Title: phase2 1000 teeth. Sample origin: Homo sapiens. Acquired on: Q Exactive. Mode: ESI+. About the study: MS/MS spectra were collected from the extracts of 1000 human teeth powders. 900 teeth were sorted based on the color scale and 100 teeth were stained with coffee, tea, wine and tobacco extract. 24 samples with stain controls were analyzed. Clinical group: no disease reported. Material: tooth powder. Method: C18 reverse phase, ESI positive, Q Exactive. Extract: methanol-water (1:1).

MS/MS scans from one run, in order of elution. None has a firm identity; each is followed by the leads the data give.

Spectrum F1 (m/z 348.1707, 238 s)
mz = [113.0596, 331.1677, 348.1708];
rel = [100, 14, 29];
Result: Low-mass fragments fit 113.0596 C6H9O2+. Ranked ion formulas (unconfirmed): C21H22N3O2+ 0.85. If right, neutral C21H21N3O2, [M+H]+.

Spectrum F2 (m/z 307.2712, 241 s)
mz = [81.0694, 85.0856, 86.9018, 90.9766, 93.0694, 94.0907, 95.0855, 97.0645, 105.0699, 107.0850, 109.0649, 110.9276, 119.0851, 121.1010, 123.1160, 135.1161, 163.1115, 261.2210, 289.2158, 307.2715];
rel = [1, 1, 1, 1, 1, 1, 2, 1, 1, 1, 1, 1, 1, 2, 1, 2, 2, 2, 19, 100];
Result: The ion is C17H36N2NaO+. This ion alone may not settle the call.

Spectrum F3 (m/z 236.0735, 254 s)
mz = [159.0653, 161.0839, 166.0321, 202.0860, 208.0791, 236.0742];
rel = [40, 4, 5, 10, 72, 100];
ion = ["", "", "C8H8NOS+ (loss of C4H6O)", "C12H12NO2+ (loss of H2S)", "C11H14NOS+ (loss of CO)", "C12H14NO2S+ (precursor)"]
Result: Ion C12H14NO2S+, likely [M+H]+ of C12H13NO2S; structure open. Likely class: Benzothiazines.
